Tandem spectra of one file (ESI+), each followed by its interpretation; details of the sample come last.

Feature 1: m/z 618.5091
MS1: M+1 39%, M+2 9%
• 83.0857 — 29 <C6H11+>
• 95.0855 — 19 <C7H11+>
• 97.1011 — 19 <C7H13+>
• 119.0847 — 22 <C9H11+>
• 201.1639 — 37 <C15H21+>
• 299.2579 — 100 <C18H35O3+>
• 325.2740 — 41 <C20H37O3+>
• 523.2242 — 22
• 606.7464 — 18
Interpretation: Best ion formula, uncertain: C38H68NO5+. RT = 12.7 min Collision energy 30.

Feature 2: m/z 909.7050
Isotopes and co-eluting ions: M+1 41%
• 169.0016 — 44
• 184.0735 — 100 <C5H15NO4P+>
• 311.8416 — 39
• 387.6694 — 44
• 697.6414 — 55
Interpretation: Probably PC 44:5, C52H94NO8P, as [M+NH4]+. RT = 12.7 min Collision energy 30.

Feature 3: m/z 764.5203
• 86.0962 — 4 <C5H12N+>
• 120.9664 — 5
• 164.0086 — 10 <C2H8NNaO4P+>
• 184.0521 — 4
• 184.0732 — 100
• 185.0764 — 10
• 186.0783 — 6
• 601.5191 — 4 <C39H69O4+>
• 623.4949 — 9
• 629.6402 — 2
Interpretation: Best ion formula, uncertain: C41H76NNaO8P+. The spectrum may be mixed. RT = 12.7 min Collision energy 30.

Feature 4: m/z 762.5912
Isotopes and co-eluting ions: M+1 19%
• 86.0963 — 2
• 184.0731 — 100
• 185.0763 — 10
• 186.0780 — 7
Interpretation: Probably PC 34:1, C42H82NO8P, as [M+H]+. What was isolated is the M+2 isotope of that ion. RT = 12.7 min Collision energy 30.

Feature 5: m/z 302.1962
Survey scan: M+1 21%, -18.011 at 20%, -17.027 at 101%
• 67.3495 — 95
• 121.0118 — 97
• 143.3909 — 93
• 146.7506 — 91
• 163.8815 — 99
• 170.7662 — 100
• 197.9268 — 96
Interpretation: Best ion formula, uncertain: C15H28NO5+. This scan alone may not settle the call. Much of the strong signal is not assigned to this ion. RT = 12.8 min Collision energy 30.

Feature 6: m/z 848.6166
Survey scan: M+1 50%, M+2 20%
• 184.0731 — 100 <C5H15NO4P+>
Interpretation: Ion C49H87NO8P+, likely [M+H]+ of C49H86NO8P; structure open. Likely class: Glycerophospholipids. RT = 12.8 min Collision energy 30.

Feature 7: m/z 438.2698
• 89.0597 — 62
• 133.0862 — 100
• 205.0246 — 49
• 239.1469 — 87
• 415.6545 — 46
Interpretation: Best ion formula, uncertain: C20H40NO9+. The call may need more than this one scan. The spectrum may be mixed. RT = 12.8 min Collision energy 30.

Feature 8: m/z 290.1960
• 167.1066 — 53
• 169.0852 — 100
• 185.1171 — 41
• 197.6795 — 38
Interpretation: Best ion formula, uncertain: C14H28NO5+. Much of the strong signal is not assigned to this ion. The spectrum may be mixed. RT = 12.8 min Collision energy 30.

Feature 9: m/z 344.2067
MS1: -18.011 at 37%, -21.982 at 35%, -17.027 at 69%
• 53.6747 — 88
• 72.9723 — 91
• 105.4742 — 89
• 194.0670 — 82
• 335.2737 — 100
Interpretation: Best ion formula, uncertain: C17H30NO6+. Another ion of the same compound would help confirm this. Much of the strong signal is not assigned to this ion. RT = 12.8 min Collision energy 30.

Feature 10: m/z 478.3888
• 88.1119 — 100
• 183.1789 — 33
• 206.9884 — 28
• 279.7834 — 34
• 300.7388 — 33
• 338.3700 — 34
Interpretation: Best ion formula, uncertain: C29H52NO4+. Much of the strong signal is not assigned to this ion. The spectrum may be mixed. RT = 12.8 min Collision energy 30.

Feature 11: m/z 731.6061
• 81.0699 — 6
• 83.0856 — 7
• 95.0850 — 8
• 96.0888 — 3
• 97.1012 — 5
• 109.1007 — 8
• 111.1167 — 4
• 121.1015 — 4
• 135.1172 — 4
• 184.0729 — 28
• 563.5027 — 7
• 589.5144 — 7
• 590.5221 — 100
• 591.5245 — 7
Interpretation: Best ion formula, uncertain: C41H84N2O6P+. The spectrum may be mixed. RT = 12.8 min Collision energy 30.

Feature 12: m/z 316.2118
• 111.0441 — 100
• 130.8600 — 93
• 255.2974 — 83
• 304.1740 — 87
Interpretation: Best ion formula, uncertain: C16H30NO5+. Much of the strong signal is not assigned to this ion. The spectrum may be mixed. RT = 12.8 min Collision energy 30.

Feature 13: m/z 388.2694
• 84.2721 — 50
• 88.1122 — 100 <C5H14N+>
• 143.6341 — 44
• 175.0616 — 45 <C10H9NO2+•>
• 175.8594 — 43
Interpretation: Best ion formula, uncertain: C20H38NO6+. Another ion of the same compound would help confirm this. The spectrum may be mixed. RT = 12.8 min Collision energy 30.

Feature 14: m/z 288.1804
• 73.0395 — 19
• 82.9326 — 18
• 84.9037 — 18
• 88.0755 — 41 <C4H10NO+>
• 106.0859 — 100 <C4H12NO2+>
• 227.2010 — 40
Interpretation: Ion formula C14H26NO5+; adduct and structure open. This scan alone may not settle the call. The spectrum may be mixed. RT = 12.8 min Collision energy 30.

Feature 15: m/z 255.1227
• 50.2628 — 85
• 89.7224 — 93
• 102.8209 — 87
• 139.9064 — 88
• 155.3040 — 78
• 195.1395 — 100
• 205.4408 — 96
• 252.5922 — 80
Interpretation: Best ion formula, uncertain: C13H19O5+. Another ion of the same compound would help confirm this. Much of the strong signal is not assigned to this ion. The spectrum may be mixed. RT = 12.8 min Collision energy 30.

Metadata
Species: Caenorhabditis elegans
Acquired on: Thermo Orbitrap ID-X Tribrid
Run details: genotype: wild type; material: whole worms (day 1 adults); method: positive mode lipidomics, C18; time: day 1 adult; medium: NGM plates with OP50, 51 mM NaCl; chromatography: Reversed phase; Thermo Accucore Vanquish C18+ UHPLC (100 x 2.1mm, 1.5um)
Project: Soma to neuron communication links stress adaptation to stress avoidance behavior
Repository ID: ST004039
